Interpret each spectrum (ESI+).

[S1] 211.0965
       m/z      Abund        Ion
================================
  149.0597        999 C9H9O2+ (loss of C2H6O2)
  105.0335        704   C7H5O+
  150.0630        114
  106.0367         57
   95.0491         20
What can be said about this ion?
Tentatively 2-(2-Hydroxyethoxy)ethyl benzoate, O=C(OCCOCCO)c1ccccc1 or a related isomer (C11H14O4, [M+H]+). RT = 145 s.
Ranked candidates for C11H14O4 [M+H]+: 2-(2-Hydroxyethoxy)ethyl benzoate, O=C(OCCOCCO)c1ccccc1 0.44; none of these 0.56

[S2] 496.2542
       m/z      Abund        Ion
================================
  107.0492        999   C7H7O+
  187.1119        232 C13H15O+
  133.0649        194   C9H9O+
  281.1534        177
  147.0805         99 C10H11O+
  108.0525         67
  161.0963         58 C11H13O+
  282.1568         38
  299.1636         34
  188.1152         33
  121.0649         27
  145.0648         23
  173.0962         14
  134.0682         14
  317.1758         11
Identity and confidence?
Tentatively OCC1OC(OC(CCc2ccc(O)cc2)CC(O)CCc2ccc(O)cc2)C(O)C(O)C1O or a related isomer (C25H34O9, [M+NH4]+). RT = 138 s.
Ranked candidates for C25H34O9 [M+NH4]+: OCC1OC(OC(CCc2ccc(O)cc2)CC(O)CCc2ccc(O)cc2)C(O)C(O)C1O 0.52; OCC1OC(OC(CCc2ccc(O)cc2)C(O)CCCc2ccc(O)cc2)C(O)C(O)C1O 0.06; none of these 0.42

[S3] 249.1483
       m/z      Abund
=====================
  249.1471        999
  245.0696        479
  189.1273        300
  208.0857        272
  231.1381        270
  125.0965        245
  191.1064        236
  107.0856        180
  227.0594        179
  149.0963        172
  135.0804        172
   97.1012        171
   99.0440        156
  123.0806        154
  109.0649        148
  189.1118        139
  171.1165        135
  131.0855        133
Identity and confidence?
Neutral losses: H2O to 231.1381, C2H4O2 to 189.1273. By mass alone: 171.1165 C13H15+, 149.0963 C10H13O+, 131.0855 C10H11+, 125.0965 C8H13O+, 123.0806 C8H11O+, 109.0649 C7H9O+, 107.0856 C8H11+, 99.0440 C5H7O2+, 97.1012 C7H13+. RT = 140 s

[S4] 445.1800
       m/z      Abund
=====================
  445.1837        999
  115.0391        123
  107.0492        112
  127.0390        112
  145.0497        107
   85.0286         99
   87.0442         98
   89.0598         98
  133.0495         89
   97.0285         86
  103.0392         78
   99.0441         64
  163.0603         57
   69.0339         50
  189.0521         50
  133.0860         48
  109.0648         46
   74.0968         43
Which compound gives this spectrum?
Formula candidates: C23H29N2O5S+, score 0.15; C19H29N2O10+, score 0.11. By mass alone: 133.0860 C6H13O3+, 127.0390 C6H7O3+, 115.0391 C5H7O3+, 109.0648 C7H9O+, 107.0492 C7H7O+, 103.0392 C4H7O3+, 99.0441 C5H7O2+, 97.0285 C5H5O2+, 89.0598 C4H9O2+, 87.0442 C4H7O2+, 85.0286 C4H5O2+, 74.0968 C4H12N+, 69.0339 C4H5O+. Often a marker: 133.0860 (polyethylene glycol unit), 89.0598 (polyethylene glycol unit); isomers are possible. RT = 137 s

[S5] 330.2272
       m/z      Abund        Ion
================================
  267.1589        999 C15H23O4+ (loss of C2H9NO)
  209.1172        485
  125.0961        360  C8H13O+
  249.1485        329 C15H21O3+ (loss of C2H11NO2)
  167.1068        302 C10H15O2+
   99.0441        295  C5H7O2+
  163.0754        280 C10H11O2+
  295.1901        235 C17H27O4+ (loss of H2O + NH3)
  330.2275        226 precursor
  123.0804        215  C8H11O+
  277.1797        210 C17H25O3+ (loss of 2 H2O + NH3)
  109.0648        192   C7H9O+
  137.0598        185  C8H9O2+
  107.0856        181   C8H11+
  268.1623        180
  149.0962        179 C10H13O+
  127.0754        175 C7H11O2+
   95.0856        166   C7H11+
Identity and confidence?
Ion C17H32NO5+, likely [M+NH4]+ of C17H28O5; structure open. RT = 140 s

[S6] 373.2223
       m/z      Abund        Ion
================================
  135.1168        999  C10H15+
  211.1694        779 C13H23O2+
  109.1012        770   C8H13+
  193.1588        623 C13H21O+
  175.1482        551  C13H19+
  119.0856        373   C9H11+
   95.0856        190   C7H11+
  133.1012        180  C10H13+
  137.0961        143  C9H13O+
  212.1727        123
  107.0856        115   C8H11+
  151.1482        112  C11H19+
  121.1013        111   C9H13+
  136.1202        104
  123.0805        104  C8H11O+
  194.1621         87
  176.1516         83
   83.0493         70   C5H7O+
Annotation?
Ion C19H33O7+, likely [M+H]+ of C19H32O7; structure open. Likely class: Fatty Acyls. RT = 136 s.
Ranked candidates for C19H32O7 [M+H]+: CC1=CC(=O)CC(C)(C)C1CCC(C)OC1OC(CO)C(O)C(O)C1O 0.12; none of these 0.88

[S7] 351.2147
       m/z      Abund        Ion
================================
  351.2147        999 precursor
  333.2040         55 C18H30NaO4+ (loss of H2O)
  293.1721         19 C15H26NaO4+ (loss of C3H6O)
  333.1672         18
  207.1357         15 C11H20NaO2+
  167.0683         15 C7H12NaO3+
   99.0441         14  C5H7O2+
  105.0336         14   C7H5O+
  334.2068         13
  235.0949         13 C11H16NaO4+
  251.1259         12 C12H20NaO4+
  109.0649         12   C7H9O+
  107.0856          9   C8H11+
  125.0961          9  C8H13O+
  123.0806          9  C8H11O+
   95.0856          8   C7H11+
   93.0698          8    C7H9+
  135.0805          8  C9H11O+
Best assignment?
Tentative composition C18H32NaO5+. RT = 145 s

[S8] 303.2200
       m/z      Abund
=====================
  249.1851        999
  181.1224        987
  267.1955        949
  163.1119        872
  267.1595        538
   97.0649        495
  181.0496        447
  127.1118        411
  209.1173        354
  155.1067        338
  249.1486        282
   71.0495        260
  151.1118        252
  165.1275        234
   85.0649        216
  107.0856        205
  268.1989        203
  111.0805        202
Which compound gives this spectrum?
By mass alone: 127.1118 C8H15O+, 111.0805 C7H11O+, 97.0649 C6H9O+, 85.0649 C5H9O+, 71.0495 C4H7O+. RT = 143 s

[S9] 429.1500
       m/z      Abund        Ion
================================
  232.0708        999 C11H13NaO4+•
  429.1525        730 precursor
   89.0598        421  C4H9O2+
  133.0860        198 C6H13O3+
  233.0746        136
   73.0288        107  C3H5O2+
   87.0442         83  C4H7O2+
   80.0547         78
  102.0677         70
  412.1182         64
  103.0390         63  C4H7O3+
  177.1125         50 C8H17O4+
  217.0476         49 C10H10NaO4+
  259.0464         31
  125.0962         28
   58.0418         28
  124.0808         28
   99.0440         26
What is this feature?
Ion C21H26NaO8+, likely [M+Na]+ of C21H26O8; structure open. RT = 139 s.
Ranked candidates for C21H26O8 [M+Na]+: COc1cc(C(O)C(CO)Oc2c(OC)cc(C=CCO)cc2OC)ccc1O 0.47; none of these 0.53

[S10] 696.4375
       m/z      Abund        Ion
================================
   89.0598        999  C4H9O2+
  133.0860        566 C6H13O3+
   87.0442        175  C4H7O2+
  177.1122        144 C8H17O4+
  131.0703         46 C6H11O3+
   90.0631         38
  134.0894         31
  175.0964         27
  447.3463         26
   73.0651         22
  107.0702         22
  221.1384         22
  117.0910         16
  140.0682         11
Which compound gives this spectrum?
Likely HO-PEG15-OH, OCCOCCOCCOCCOCCOCCOCCOCCOCCOCCOCCOCCOCCOCCOCCO (C30H62O16, [M+NH4]+). RT = 132 s.
Ranked candidates for C30H62O16 [M+NH4]+: HO-PEG15-OH, OCCOCCOCCOCCOCCOCCOCCOCCOCCOCCOCCOCCOCCOCCOCCO 0.89; none of these 0.11

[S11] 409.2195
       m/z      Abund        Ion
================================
  409.2202        999 precursor
   89.0598        122  C4H9O2+
  391.2098         98 C20H32NaO6+ (loss of H2O)
   87.0442         80  C4H7O2+
  103.0391         70  C4H7O3+
  133.0860         69 C6H13O3+
  392.2115         31
   73.0287         24  C3H5O2+
  148.0757         23
  177.1122         23 C8H17O4+
   59.0496         21   C3H7O+
   80.0546         20
   95.0491         17   C6H7O+
   99.0441         17  C5H7O2+
  125.0964         15  C8H13O+
  102.0678         15
  131.0704         14 C6H11O3+
  107.0494         14   C7H7O+
Best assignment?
Ion C20H34NaO7+, likely [M+Na]+ of C20H34O7; structure open. RT = 136 s

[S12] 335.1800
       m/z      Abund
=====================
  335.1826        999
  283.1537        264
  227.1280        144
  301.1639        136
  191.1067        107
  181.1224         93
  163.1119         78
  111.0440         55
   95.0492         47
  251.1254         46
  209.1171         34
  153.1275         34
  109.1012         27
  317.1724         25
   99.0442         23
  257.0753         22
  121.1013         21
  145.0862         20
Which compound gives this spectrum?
By mass alone: 163.1119 C11H15O+, 153.1275 C10H17O+, 145.0862 C7H13O3+, 121.1013 C9H13+, 109.1012 C8H13+, 99.0442 C5H7O2+, 95.0492 C6H7O+. RT = 141 s

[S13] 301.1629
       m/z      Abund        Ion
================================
  267.1589        999
  209.1173        740 C12H17O3+ (loss of C3H8O3)
  183.1017        285 C10H15O3+
  249.1485        283
  121.1012        254   C9H13+
  167.1068        250 C10H15O2+
   99.0441        213  C5H7O2+
  163.1119        173 C11H15O+
  191.1066        136 C12H15O2+
  245.1383        129 C12H21O5+ (loss of C3H4O)
  301.1638        127 precursor
  101.0598        119  C5H9O2+
  139.1118        117  C9H15O+
  149.0962        113 C10H13O+
   93.0699        105    C7H9+
  107.0856        105   C8H11+
  145.1012        103  C11H13+
  135.1168         97  C10H15+
What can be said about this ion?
Ion formula C15H25O6+; adduct and structure open. RT = 135 s

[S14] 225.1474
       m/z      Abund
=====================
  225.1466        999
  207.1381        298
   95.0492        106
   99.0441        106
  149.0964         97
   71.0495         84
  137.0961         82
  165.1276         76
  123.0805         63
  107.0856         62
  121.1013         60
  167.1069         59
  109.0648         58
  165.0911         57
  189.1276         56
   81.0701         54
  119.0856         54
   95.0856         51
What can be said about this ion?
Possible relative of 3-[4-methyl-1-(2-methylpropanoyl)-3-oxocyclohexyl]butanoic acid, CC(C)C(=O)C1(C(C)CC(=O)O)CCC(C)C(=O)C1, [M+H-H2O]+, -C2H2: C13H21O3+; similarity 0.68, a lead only. By mass alone: 165.1276 C11H17O+, 149.0964 C10H13O+, 137.0961 C9H13O+, 123.0805 C8H11O+, 121.1013 C9H13+, 119.0856 C9H11+, 109.0648 C7H9O+, 107.0856 C8H11+, 99.0441 C5H7O2+, 95.0856 C7H11+, 95.0492 C6H7O+, 81.0701 C6H9+, 71.0495 C4H7O+. RT = 144 s

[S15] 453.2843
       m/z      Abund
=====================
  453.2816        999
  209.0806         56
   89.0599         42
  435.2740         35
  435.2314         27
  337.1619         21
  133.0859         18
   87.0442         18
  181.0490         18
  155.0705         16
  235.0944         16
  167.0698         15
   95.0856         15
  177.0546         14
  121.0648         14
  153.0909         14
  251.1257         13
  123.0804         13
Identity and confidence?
Formula candidates: C23H42NaO7+, score 0.22. Neutral losses: H2O to 435.2740. By mass alone: 155.0705 C8H11O3+, 121.0648 C8H9O+, 95.0856 C7H11+, 89.0599 C4H9O2+, 87.0442 C4H7O2+. Often a marker: 89.0599 (polyethylene glycol unit); isomers are possible. RT = 143 s

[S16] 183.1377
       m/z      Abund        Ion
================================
  123.1169        999 C9H15+ (loss of C2H4O2)
   95.0856        807 C7H11+ (loss of C4H8O2)
  141.1274        407 C9H17O+ (loss of C2H2O)
   71.0495        375   C4H7O+
  125.0961        322 C8H13O+ (loss of C3H6O)
   89.0598        314
  151.0699        228
   81.0701        155    C6H9+
  123.0806        129 C8H11O+ (loss of C3H8O)
  125.0598        125 C7H9O2+ (loss of C4H10)
  165.0912        123
  183.1376        121 precursor
  123.0442        113
  124.1202        112
   95.0492        112 C6H7O+ (loss of C5H12O)
  121.1012        106 C9H13+ (loss of C2H6O2)
  113.9638        103
  165.1274        100 C11H17O+ (loss of H2O)
Annotation?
Ion C11H19O2+, likely [M+H]+ of C11H18O2; structure open. RT = 133 s.
Ranked candidates for C11H18O2 [M+H]+: 6-(3-hexenyl)tetrahydro-2H-pyran-2-one, CCC=CCCC1CCCC(=O)O1 0.11; none of these 0.89

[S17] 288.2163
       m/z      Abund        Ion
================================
  149.0963        999 C10H13O+
  270.1417        969
  213.1123        932
  253.1439        912
  252.1312        862
  125.0598        644  C7H9O2+
  126.0632        517
  210.1208        509
  225.1489        494 C13H21O3+ (loss of C2H9NO)
  107.0492        463   C7H7O+
  111.0805        430  C7H11O+
  121.1011        408   C9H13+
  269.1377        403
  207.1382        385 C13H19O2+ (loss of C2H11NO2)
  167.1069        356
  209.1175        351
   81.0701        345    C6H9+
  235.1332        326
Annotation?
Tentative composition C15H30NO4+. This scan alone may not settle the call. RT = 137 s

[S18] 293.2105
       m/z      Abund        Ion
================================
  241.1436        999
  259.1539        971
   99.0442        708  C5H7O2+
  203.1276        685
  139.1118        645  C9H15O+
  123.0805        579  C8H11O+
   93.0700        573    C7H9+
  121.1012        564   C9H13+
   81.0701        558    C6H9+
  127.1118        534  C8H15O+
  107.0856        528   C8H11+
  135.1169        503  C10H15+
  140.1071        468
  119.0856        464   C9H11+
  147.1169        439  C11H15+
   95.0856        437   C7H11+
  133.1013        423  C10H13+
   71.0495        423   C4H7O+
What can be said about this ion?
Ion formula C18H29O3+; adduct and structure open. RT = 146 s

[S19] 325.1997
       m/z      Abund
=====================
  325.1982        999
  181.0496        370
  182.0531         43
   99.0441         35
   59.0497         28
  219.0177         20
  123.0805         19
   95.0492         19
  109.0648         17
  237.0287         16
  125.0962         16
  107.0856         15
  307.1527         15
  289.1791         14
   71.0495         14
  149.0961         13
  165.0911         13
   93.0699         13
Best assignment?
Formula candidates: C18H29O5+, score 0.69. Under C18H29O5+: peaks explained: 181.0496 C9H9O4+, 125.0962 C8H13O+, 123.0805 C8H11O+, 109.0648 C7H9O+, 99.0441 C5H7O2+, 95.0492 C6H7O+, 59.0497 C3H7O+. RT = 141 s

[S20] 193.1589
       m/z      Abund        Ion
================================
  161.0599        999
  133.0649        599
  105.0700        504 C8H9+ (loss of C5H12O)
  135.1169        475 C10H15+ (loss of C3H6O)
  133.1013        280 C10H13+ (loss of C3H8O)
  193.1587        266 precursor
  175.1483        213 C13H19+ (loss of H2O)
  119.0856        188 C9H11+ (loss of C4H10O)
  109.1013        170 C8H13+ (loss of C5H8O)
  107.0856        168 C8H11+ (loss of C5H10O)
  162.0632        130
   95.0856        113 C7H11+ (loss of C6H10O)
  135.0806        106 C9H11O+ (loss of C4H10)
   93.0700        100    C7H9+
  147.1169         92 C11H15+ (loss of C2H6O)
  121.1012         76 C9H13+ (loss of C4H8O)
  115.0542         75
  135.0442         75
Annotation?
Ion formula C13H21O+; adduct and structure open. RT = 138 s

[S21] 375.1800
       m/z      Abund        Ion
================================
  177.0911        999 C11H13O2+
  137.0598        861  C8H9O2+
  167.0704        585 C9H11O3+
  193.0860        567 C11H13O3+
  163.0755        486 C10H11O2+
  151.0755        204 C9H11O2+
   99.0441        172  C5H7O2+
  209.1173        151 C12H17O3+
  153.0912        115 C9H13O2+
  295.1898        115
  195.1016        113 C11H15O3+
  135.0805        108  C9H11O+
   95.0492        107   C6H7O+
  178.0950        103
  131.0491        102   C9H7O+
  109.0648        100   C7H9O+
  127.0754         98 C7H11O2+
  125.0962         96  C8H13O+
Annotation?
Ion C21H27O6+, likely [M+H]+ of C21H26O6; structure open. RT = 134 s.
Ranked candidates for C21H26O6 [M+H]+: Hexahydrocurcumin, COc1cc(CCC(=O)CC(O)CCc2ccc(O)c(OC)c2)ccc1O 0.05; CC=Cc1cc(OC)c(O)c(C(CO)Cc2cc(OC)c(O)c(OC)c2)c1 0.04; COc1cc(C2Oc3c(OC)cc(CCCO)cc3C2C)cc(OC)c1O (in silico) 0.04; none of these 0.87

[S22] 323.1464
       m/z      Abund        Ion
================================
  323.1460        999 precursor
  123.0417        729 C5H8NaO2+
  101.0598        255  C5H9O2+
  223.0945        232 C10H16NaO4+
   99.0441        168  C5H7O2+
  121.1012        135   C9H13+
   83.0493        130   C5H7O+
  109.0650        116   C7H9O+
  305.1733        115
  167.1070        115 C10H15O2+
  149.0962        114 C10H13O+
  153.0911        111 C9H13O2+
  125.0960        102  C8H13O+
  123.0805        101  C8H11O+
   55.0548         95    C4H7+
  107.0857         94   C8H11+
   95.0492         94   C6H7O+
  306.2061         91
Which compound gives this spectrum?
Ion C15H24NaO6+, likely [M+Na]+ of C15H24O6; structure open. RT = 140 s

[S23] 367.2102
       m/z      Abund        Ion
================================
  367.2105        999 precursor
  236.1395        123
  218.1290         52
  349.2002         51 C18H30NaO5+ (loss of H2O)
   99.0441         32  C5H7O2+
  251.0880         20 C11H16NaO5+
   95.0493         19   C6H7O+
  109.0649         17   C7H9O+
  211.0943         16 C9H16NaO4+
   93.0700         16    C7H9+
  309.1306         15 C14H22NaO6+ (loss of C4H10)
  309.1670         15 C15H26NaO5+ (loss of C3H6O)
  251.1245         15 C12H20NaO4+
  349.1620         15
   89.0598         11  C4H9O2+
  350.2038         11
  153.0912         10 C9H13O2+
  331.1896         10
What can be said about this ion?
Tentatively delta14-9-PhytoF, CCC(O)C=CC(O)C1CC(O)C(CCCCCCCC(=O)O)O1 or a related isomer (C18H32O6, [M+Na]+). RT = 133 s.
Ranked candidates for C18H32O6 [M+Na]+: delta14-9-PhytoF, CCC(O)C=CC(O)C1CC(O)C(CCCCCCCC(=O)O)O1 0.14; delta10-13-PhytoF, CCC1OC(C(O)C=CC(O)CCCCCCCC(=O)O)CC1O 0.06; delta14-10-PhytoF, CCC(O)C=CC1OC(C(O)CCCCCCCC(=O)O)CC1O 0.06; FA 18:2+4O, CCC(O)C1CC(O)C(C=CC(O)CCCCCCCC(=O)O)O1 0.06; CCC(O)C1CC(O)C(CC=CCC(O)CCCCCC(=O)O)O1 0.05; none of these 0.63

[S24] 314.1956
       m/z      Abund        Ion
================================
  107.0492        999   C7H7O+
  149.0599        963  C9H9O2+
  133.0649        608   C9H9O+
  105.0336        146   C7H5O+
  125.0598        101  C7H9O2+
  151.0392         93  C8H7O3+
   95.0856         92   C7H11+
  245.0694         86
  314.1961         74 precursor
  191.1068         72
  237.0913         67
   99.0442         60  C5H7O2+
  109.0649         59   C7H9O+
  121.0648         53   C8H9O+
  111.0805         51  C7H11O+
  261.1485         49 C16H21O3+ (loss of 2 H2O + NH3)
  123.0805         48  C8H11O+
  125.0960         48  C8H13O+
Annotation?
Ion C16H28NO5+, likely [M+NH4]+ of C16H24O5; structure open. RT = 139 s

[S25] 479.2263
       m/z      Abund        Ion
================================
  107.0492        999   C7H7O+
  187.1118        223 C13H15O+
  133.0649        197   C9H9O+
  147.0806         95 C10H11O+
  149.0599         69  C9H9O2+
  108.0525         66
  281.1534         63 C19H21O2+
  131.0493         59   C9H7O+
  173.0600         53 C11H9O2+
  161.0962         51 C11H13O+
  157.0650         45  C11H9O+
  145.0649         45  C10H9O+
  121.0649         32
  188.1154         29
  171.0806         27
  199.0756         25
  305.1530         24
  211.1120         24
What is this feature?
Tentatively OCC1OC(OC(CCc2ccc(O)cc2)CC(O)CCc2ccc(O)cc2)C(O)C(O)C1O or a related isomer (C25H34O9, [M+H]+). RT = 138 s.
Ranked candidates for C25H34O9 [M+H]+: OCC1OC(OC(CCc2ccc(O)cc2)CC(O)CCc2ccc(O)cc2)C(O)C(O)C1O 0.19; none of these 0.81

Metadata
Species: Homo sapiens
Instrument: Q Exactive
Time: day 7
Material: arm skin swab
Extract: ethanol-water (9:1)
Method: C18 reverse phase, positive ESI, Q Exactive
